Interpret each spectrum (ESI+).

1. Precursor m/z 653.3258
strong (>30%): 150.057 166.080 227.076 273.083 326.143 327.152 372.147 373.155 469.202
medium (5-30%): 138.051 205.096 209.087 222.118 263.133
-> Tentatively Cc1ccc(C(=O)NC2C(=O)NC(C(C)C)C(=O)N3CCCC3C(=O)N(C)CC(=O)N(C)C(C(C)C)C(=O)OC2C)c(N)c1O or a related isomer (C31H46N6O8, [M+Na]+). Retention time: 1.7 min.
Chance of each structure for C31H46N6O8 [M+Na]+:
- Cc1ccc(C(=O)NC2C(=O)NC(C(C)C)C(=O)N3CCCC3C(=O)N(C)CC(=O)N(C)C(C(C)C)C(=O)OC2C)c(N)c1O (67%)
- something else (33%)
Peak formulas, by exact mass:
- 222.118: C6H16N5O4+

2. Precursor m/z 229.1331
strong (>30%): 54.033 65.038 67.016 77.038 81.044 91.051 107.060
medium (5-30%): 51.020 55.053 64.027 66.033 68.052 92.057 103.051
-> Likely formula C14H16N2O ([M+H]+, ion C14H17N2O+). Retention time: 1.7 min.
Chance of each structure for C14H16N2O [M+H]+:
- 1-(3-cyclopropylimidazol-4-yl)-2-phenylethanol, OC(Cc1ccccc1)c1cncn1C1CC1 (13%)
- something else (87%)
Peak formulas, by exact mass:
- 107.060: C6H7N2+
- 81.044: C4H5N2+
- 77.038: C6H5+
- 66.033: C4H4N+
- 65.038: C5H5+
- 55.053: C4H7+
- 54.033: C3H4N+

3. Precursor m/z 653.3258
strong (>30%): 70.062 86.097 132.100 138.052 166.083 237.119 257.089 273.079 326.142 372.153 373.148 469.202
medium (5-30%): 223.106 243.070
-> Tentatively Cc1ccc(C(=O)NC2C(=O)NC(C(C)C)C(=O)N3CCCC3C(=O)N(C)CC(=O)N(C)C(C(C)C)C(=O)OC2C)c(N)c1O or a related isomer (C31H46N6O8, [M+Na]+). This scan alone may not settle the call. Retention time: 1.7 min.
Chance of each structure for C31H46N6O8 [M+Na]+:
- Cc1ccc(C(=O)NC2C(=O)NC(C(C)C)C(=O)N3CCCC3C(=O)N(C)CC(=O)N(C)C(C(C)C)C(=O)OC2C)c(N)c1O (65%)
- something else (35%)
Peak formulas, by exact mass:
- 86.097: C5H12N+

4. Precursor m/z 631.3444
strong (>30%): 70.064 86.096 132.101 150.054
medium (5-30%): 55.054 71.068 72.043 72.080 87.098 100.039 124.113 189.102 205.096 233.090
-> Tentatively Cc1ccc(C(=O)NC2C(=O)NC(C(C)C)C(=O)N3CCCC3C(=O)N(C)CC(=O)N(C)C(C(C)C)C(=O)OC2C)c(N)c1O or a related isomer (C31H46N6O8, [M+H]+). Another ion of the same compound would help confirm this. Retention time: 1.7 min.
Peak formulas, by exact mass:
- 205.096: C11H13N2O2+
- 189.102: C11H13N2O+
- 150.054: C8H8NO2+
- 132.101: C6H14NO2+
- 124.113: C8H14N+
- 100.039: C4H6NO2+
- 86.096: C5H12N+
- 72.080: C4H10N+
- 70.064: C4H8N+
- 55.054: C4H7+

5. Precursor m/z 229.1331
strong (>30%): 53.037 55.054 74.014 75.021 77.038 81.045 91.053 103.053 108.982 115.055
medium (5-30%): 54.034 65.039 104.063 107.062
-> Likely formula C14H16N2O ([M+H]+, ion C14H17N2O+). Retention time: 1.8 min.
Chance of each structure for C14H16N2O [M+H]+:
- COc1ccc(C2NCCn3cccc32)cc1 (13%)
- something else (87%)
Peak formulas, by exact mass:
- 115.055: C9H7+
- 103.053: C8H7+
- 91.053: C7H7+
- 81.045: C4H5N2+
- 77.038: C6H5+
- 65.039: C5H5+
- 55.054: C4H7+
- 54.034: C3H4N+
- 53.037: C4H5+

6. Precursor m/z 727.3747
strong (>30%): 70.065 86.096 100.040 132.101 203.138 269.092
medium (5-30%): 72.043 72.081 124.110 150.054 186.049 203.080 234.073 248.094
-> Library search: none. No confident formula. Fragments with one fitting formula: 100.040 C4H6NO2+, 86.096 C5H12N+, 72.081 C4H10N+, 72.043 C3H6NO+, 70.065 C4H8N+. Commonly read as 86.096 (leucine or isoleucine immonium), 70.065 (proline immonium), though other structures fit. Retention time: 1.8 min.

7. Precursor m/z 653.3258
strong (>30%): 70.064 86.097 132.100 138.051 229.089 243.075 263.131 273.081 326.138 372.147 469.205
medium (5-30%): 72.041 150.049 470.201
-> Tentatively Cc1ccc(C(=O)NC2C(=O)NC(C(C)C)C(=O)N3CCCC3C(=O)N(C)CC(=O)N(C)C(C(C)C)C(=O)OC2C)c(N)c1O or a related isomer (C31H46N6O8, [M+Na]+). This scan alone may not settle the call. Retention time: 1.8 min.
Chance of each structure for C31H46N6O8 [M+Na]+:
- Cc1ccc(C(=O)NC2C(=O)NC(C(C)C)C(=O)N3CCCC3C(=O)N(C)CC(=O)N(C)C(C(C)C)C(=O)OC2C)c(N)c1O (65%)
- something else (35%)
Peak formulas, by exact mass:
- 86.097: C5H12N+
- 70.064: C4H8N+

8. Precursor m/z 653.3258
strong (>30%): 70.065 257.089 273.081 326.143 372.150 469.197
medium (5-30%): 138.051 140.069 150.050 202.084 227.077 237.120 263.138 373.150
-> Tentatively Cc1ccc(C(=O)NC2C(=O)NC(C(C)C)C(=O)N3CCCC3C(=O)N(C)CC(=O)N(C)C(C(C)C)C(=O)OC2C)c(N)c1O or a related isomer (C31H46N6O8, [M+Na]+). This scan alone may not settle the call. Retention time: 1.8 min.
Chance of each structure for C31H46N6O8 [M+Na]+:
- Cc1ccc(C(=O)NC2C(=O)NC(C(C)C)C(=O)N3CCCC3C(=O)N(C)CC(=O)N(C)C(C(C)C)C(=O)OC2C)c(N)c1O (65%)
- something else (35%)
Peak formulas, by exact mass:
- 70.065: C4H8N+

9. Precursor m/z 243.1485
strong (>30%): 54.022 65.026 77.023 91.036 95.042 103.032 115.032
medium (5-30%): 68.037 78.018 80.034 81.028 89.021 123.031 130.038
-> Ion formula probably C15H19N2O+. This scan alone may not settle the call. Some main peaks are unassigned, so the spectrum may be mixed. Retention time: 1.8 min.

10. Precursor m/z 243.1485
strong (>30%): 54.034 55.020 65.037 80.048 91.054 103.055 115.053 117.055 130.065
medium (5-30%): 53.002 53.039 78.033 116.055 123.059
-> Ion formula probably C15H19N2O+. Retention time: 1.8 min.
Peak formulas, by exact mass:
- 130.065: C9H8N+
- 115.053: C9H7+
- 103.055: C8H7+
- 91.054: C7H7+
- 80.048: C5H6N+
- 78.033: C5H4N+
- 65.037: C5H5+
- 54.034: C3H4N+
- 53.039: C4H5+
- 53.002: C3HO+

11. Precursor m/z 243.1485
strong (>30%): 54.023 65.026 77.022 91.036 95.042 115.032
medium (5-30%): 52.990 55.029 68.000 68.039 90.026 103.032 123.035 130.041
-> Ion formula probably C15H19N2O+. This scan alone may not settle the call. Some main peaks are unassigned, so the spectrum may be mixed. Retention time: 1.8 min.

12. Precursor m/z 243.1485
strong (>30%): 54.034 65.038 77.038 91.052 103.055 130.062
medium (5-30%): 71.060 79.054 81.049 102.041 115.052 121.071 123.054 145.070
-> Ion formula probably C15H19N2O+. Retention time: 1.8 min.
Peak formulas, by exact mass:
- 123.054: C6H7N2O+
- 103.055: C8H7+
- 79.054: C6H7+
- 77.038: C6H5+
- 71.060: C3H7N2+
- 65.038: C5H5+
- 54.034: C3H4N+

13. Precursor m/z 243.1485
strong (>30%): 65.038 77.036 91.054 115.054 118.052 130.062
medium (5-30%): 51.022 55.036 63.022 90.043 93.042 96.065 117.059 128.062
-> Ion formula probably C15H19N2O+. Retention time: 1.8 min.
Peak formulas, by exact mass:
- 115.054: C9H7+
- 91.054: C7H7+
- 65.038: C5H5+
- 63.022: C5H3+
- 51.022: C4H3+

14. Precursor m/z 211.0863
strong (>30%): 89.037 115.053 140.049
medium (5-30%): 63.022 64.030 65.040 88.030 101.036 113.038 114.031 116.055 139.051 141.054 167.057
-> Likely formula C13H10N2O ([M+H]+, ion C13H11N2O+). Retention time: 1.9 min.
Peak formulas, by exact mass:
- 140.049: C10H6N+ (loss of C3H5NO)
- 115.053: C9H7+ (loss of C4H4N2O)
- 113.038: C9H5+ (loss of C4H6N2O)
- 89.037: C7H5+
- 65.040: C5H5+
- 63.022: C5H3+

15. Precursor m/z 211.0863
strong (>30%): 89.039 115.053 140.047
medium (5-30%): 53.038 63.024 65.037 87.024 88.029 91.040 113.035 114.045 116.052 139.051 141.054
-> Likely formula C13H10N2O ([M+H]+, ion C13H11N2O+). Retention time: 1.9 min.
Peak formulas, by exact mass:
- 115.053: C9H7+ (loss of C4H4N2O)
- 89.039: C7H5+
- 65.037: C5H5+
- 63.024: C5H3+
- 53.038: C4H5+

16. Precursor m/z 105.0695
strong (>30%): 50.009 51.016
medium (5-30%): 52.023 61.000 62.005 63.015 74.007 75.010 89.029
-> The ion is C8H9+. Some main peaks are unassigned, so the spectrum may be mixed. Retention time: 1.9 min.

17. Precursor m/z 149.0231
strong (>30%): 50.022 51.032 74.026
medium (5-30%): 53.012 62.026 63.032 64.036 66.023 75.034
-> Ion formula probably C8H5O3+. Some main peaks are unassigned, so the spectrum may be mixed. Retention time: 2.0 min.

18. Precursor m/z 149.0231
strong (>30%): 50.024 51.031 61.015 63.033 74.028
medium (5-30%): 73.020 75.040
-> Ion formula probably C8H5O3+. This scan alone may not settle the call. Some main peaks are unassigned, so the spectrum may be mixed. Retention time: 2.0 min.

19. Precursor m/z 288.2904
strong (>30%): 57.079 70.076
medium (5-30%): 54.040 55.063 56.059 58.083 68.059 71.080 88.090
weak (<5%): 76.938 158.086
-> Ion formula probably C17H38NO2+. This scan alone may not settle the call. Some main peaks are unassigned, so the spectrum may be mixed. Retention time: 2.0 min.

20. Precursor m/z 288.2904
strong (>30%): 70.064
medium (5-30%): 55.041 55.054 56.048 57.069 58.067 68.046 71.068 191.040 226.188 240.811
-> Ion formula probably C17H38NO2+. Retention time: 2.0 min.
Chance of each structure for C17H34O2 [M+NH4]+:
- Isopropyl myristate, CCCCCCCCCCCCCC(=O)OC(C)C (14%)
- Ethyl pentadecanoate, CCCCCCCCCCCCCCC(=O)OCC (5%)
- Nonyl octanoate, CCCCCCCCCOC(=O)CCCCCCC (5%)
- 6-methylheptyl nonanoate, CCCCCCCCC(=O)OCCCCCC(C)C (4%)
- octyl 7-methyloctanoate, CCCCCCCCOC(=O)CCCCCC(C)C (3%)
- something else (69%)
Peak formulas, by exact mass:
- 70.064: C4H8N+
- 57.069: C4H9+
- 56.048: C3H6N+
- 55.054: C4H7+

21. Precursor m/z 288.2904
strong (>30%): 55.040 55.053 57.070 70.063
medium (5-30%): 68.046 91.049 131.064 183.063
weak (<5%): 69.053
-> The ion is C17H38NO2+. This scan alone may not settle the call. Some main peaks are unassigned, so the spectrum may be mixed. Retention time: 2.1 min.

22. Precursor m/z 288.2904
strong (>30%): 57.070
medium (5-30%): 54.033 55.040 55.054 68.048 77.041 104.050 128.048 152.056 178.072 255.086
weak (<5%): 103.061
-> Ion formula probably C17H38NO2+. This scan alone may not settle the call. Retention time: 2.1 min.
Peak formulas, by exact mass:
- 68.048: C4H6N+
- 57.070: C4H9+
- 55.054: C4H7+
- 54.033: C3H4N+

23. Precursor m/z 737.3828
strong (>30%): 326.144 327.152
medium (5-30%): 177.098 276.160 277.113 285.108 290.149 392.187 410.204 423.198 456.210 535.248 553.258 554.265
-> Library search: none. No confident formula. Retention time: 2.1 min.

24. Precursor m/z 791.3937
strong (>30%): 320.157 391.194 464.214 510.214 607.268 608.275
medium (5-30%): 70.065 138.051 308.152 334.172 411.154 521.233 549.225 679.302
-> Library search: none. No confident formula. Fragments with one fitting formula: 70.065 C4H8N+. Commonly read as 70.065 (proline immonium), though other structures fit. Retention time: 2.1 min.

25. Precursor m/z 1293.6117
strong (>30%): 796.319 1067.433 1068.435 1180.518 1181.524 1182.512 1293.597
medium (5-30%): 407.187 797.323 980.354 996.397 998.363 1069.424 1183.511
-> Tentatively Actinomycin X0(beta), Cc1c2oc3c(C)ccc(C(=O)NC4C(=O)NC(C(C)C)C(=O)N5CCCC5C(=O)N(C)CC(=O)N(C)C(C(C)C)C(=O)OC4C)c3nc-2c(C(=O)NC2C(=O)NC(C(C)C)C(=O)N3CC(O)CC3C(=O)N(C)CC(=O)N(C)C(C(C)C)C(=O)OC2C)c(N)c1=O or a related isomer (C62H86N12O17, [M+Na]+). Retention time: 2.2 min.
Chance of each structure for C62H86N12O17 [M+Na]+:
- Actinomycin X0(beta), Cc1c2oc3c(C)ccc(C(=O)NC4C(=O)NC(C(C)C)C(=O)N5CCCC5C(=O)N(C)CC(=O)N(C)C(C(C)C)C(=O)OC4C)c3nc-2c(C(=O)NC2C(=O)NC(C(C)C)C(=O)N3CC(O)CC3C(=O)N(C)CC(=O)N(C)C(C(C)C)C(=O)OC2C)c(N)c1=O (21%)
- Cc1c2oc3c(C)ccc(C(=O)NC4C(=O)NC(C(C)C)C(=O)N5CC(O)CC5C(=O)N(C)CC(=O)N(C)C(C(C)C)C(=O)OC4C)c3nc-2c(C(=O)NC2C(=O)NC(C(C)C)C(=O)N3CCCC3C(=O)N(C)CC(=O)N(C)C(C(C)C)C(=O)OC2C)c(N)c1=O (7%)
- something else (72%)

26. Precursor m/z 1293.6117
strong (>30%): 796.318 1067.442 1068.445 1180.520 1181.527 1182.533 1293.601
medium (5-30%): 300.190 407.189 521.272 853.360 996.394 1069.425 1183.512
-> Tentatively Actinomycin X0(beta), Cc1c2oc3c(C)ccc(C(=O)NC4C(=O)NC(C(C)C)C(=O)N5CCCC5C(=O)N(C)CC(=O)N(C)C(C(C)C)C(=O)OC4C)c3nc-2c(C(=O)NC2C(=O)NC(C(C)C)C(=O)N3CC(O)CC3C(=O)N(C)CC(=O)N(C)C(C(C)C)C(=O)OC2C)c(N)c1=O or a related isomer (C62H86N12O17, [M+Na]+). Retention time: 2.2 min.
Chance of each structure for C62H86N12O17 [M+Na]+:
- Actinomycin X0(beta), Cc1c2oc3c(C)ccc(C(=O)NC4C(=O)NC(C(C)C)C(=O)N5CCCC5C(=O)N(C)CC(=O)N(C)C(C(C)C)C(=O)OC4C)c3nc-2c(C(=O)NC2C(=O)NC(C(C)C)C(=O)N3CC(O)CC3C(=O)N(C)CC(=O)N(C)C(C(C)C)C(=O)OC2C)c(N)c1=O (21%)
- Cc1c2oc3c(C)ccc(C(=O)NC4C(=O)NC(C(C)C)C(=O)N5CC(O)CC5C(=O)N(C)CC(=O)N(C)C(C(C)C)C(=O)OC4C)c3nc-2c(C(=O)NC2C(=O)NC(C(C)C)C(=O)N3CCCC3C(=O)N(C)CC(=O)N(C)C(C(C)C)C(=O)OC2C)c(N)c1=O (7%)
- something else (72%)

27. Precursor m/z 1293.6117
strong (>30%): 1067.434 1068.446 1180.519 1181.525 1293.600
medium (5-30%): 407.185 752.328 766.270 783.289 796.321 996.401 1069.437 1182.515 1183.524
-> Tentatively Actinomycin X0(beta), Cc1c2oc3c(C)ccc(C(=O)NC4C(=O)NC(C(C)C)C(=O)N5CCCC5C(=O)N(C)CC(=O)N(C)C(C(C)C)C(=O)OC4C)c3nc-2c(C(=O)NC2C(=O)NC(C(C)C)C(=O)N3CC(O)CC3C(=O)N(C)CC(=O)N(C)C(C(C)C)C(=O)OC2C)c(N)c1=O or a related isomer (C62H86N12O17, [M+Na]+). Retention time: 2.2 min.
Chance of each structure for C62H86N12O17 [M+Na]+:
- Actinomycin X0(beta), Cc1c2oc3c(C)ccc(C(=O)NC4C(=O)NC(C(C)C)C(=O)N5CCCC5C(=O)N(C)CC(=O)N(C)C(C(C)C)C(=O)OC4C)c3nc-2c(C(=O)NC2C(=O)NC(C(C)C)C(=O)N3CC(O)CC3C(=O)N(C)CC(=O)N(C)C(C(C)C)C(=O)OC2C)c(N)c1=O (21%)
- Cc1c2oc3c(C)ccc(C(=O)NC4C(=O)NC(C(C)C)C(=O)N5CC(O)CC5C(=O)N(C)CC(=O)N(C)C(C(C)C)C(=O)OC4C)c3nc-2c(C(=O)NC2C(=O)NC(C(C)C)C(=O)N3CCCC3C(=O)N(C)CC(=O)N(C)C(C(C)C)C(=O)OC2C)c(N)c1=O (7%)
- something else (72%)

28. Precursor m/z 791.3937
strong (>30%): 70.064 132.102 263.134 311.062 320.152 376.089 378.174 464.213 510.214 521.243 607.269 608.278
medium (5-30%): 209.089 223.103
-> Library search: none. No confident formula. Fragments with one fitting formula: 70.064 C4H8N+. Commonly read as 70.064 (proline immonium), though other structures fit. Retention time: 2.2 min.

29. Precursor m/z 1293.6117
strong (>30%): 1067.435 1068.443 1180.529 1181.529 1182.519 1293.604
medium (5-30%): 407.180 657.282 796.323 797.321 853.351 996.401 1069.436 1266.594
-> Tentatively Actinomycin X0(beta), Cc1c2oc3c(C)ccc(C(=O)NC4C(=O)NC(C(C)C)C(=O)N5CCCC5C(=O)N(C)CC(=O)N(C)C(C(C)C)C(=O)OC4C)c3nc-2c(C(=O)NC2C(=O)NC(C(C)C)C(=O)N3CC(O)CC3C(=O)N(C)CC(=O)N(C)C(C(C)C)C(=O)OC2C)c(N)c1=O or a related isomer (C62H86N12O17, [M+Na]+). Retention time: 2.2 min.
Chance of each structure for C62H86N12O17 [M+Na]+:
- Actinomycin X0(beta), Cc1c2oc3c(C)ccc(C(=O)NC4C(=O)NC(C(C)C)C(=O)N5CCCC5C(=O)N(C)CC(=O)N(C)C(C(C)C)C(=O)OC4C)c3nc-2c(C(=O)NC2C(=O)NC(C(C)C)C(=O)N3CC(O)CC3C(=O)N(C)CC(=O)N(C)C(C(C)C)C(=O)OC2C)c(N)c1=O (21%)
- Cc1c2oc3c(C)ccc(C(=O)NC4C(=O)NC(C(C)C)C(=O)N5CC(O)CC5C(=O)N(C)CC(=O)N(C)C(C(C)C)C(=O)OC4C)c3nc-2c(C(=O)NC2C(=O)NC(C(C)C)C(=O)N3CCCC3C(=O)N(C)CC(=O)N(C)C(C(C)C)C(=O)OC2C)c(N)c1=O (7%)
- something else (72%)
Peak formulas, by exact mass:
- 1293.604: C62H86N12NaO17+ precursor
- 1266.594: C61H85N11NaO17+ (loss of HCN)

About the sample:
Source: Antarctic bacteria
Mass spectrometer: Agilent QTOF
Study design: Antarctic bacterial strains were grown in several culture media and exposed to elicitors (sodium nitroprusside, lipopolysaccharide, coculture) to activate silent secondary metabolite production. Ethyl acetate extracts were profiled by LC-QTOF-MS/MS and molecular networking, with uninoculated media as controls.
Medium: YES
Treatment: lipopolysaccharide (LPS)
Title: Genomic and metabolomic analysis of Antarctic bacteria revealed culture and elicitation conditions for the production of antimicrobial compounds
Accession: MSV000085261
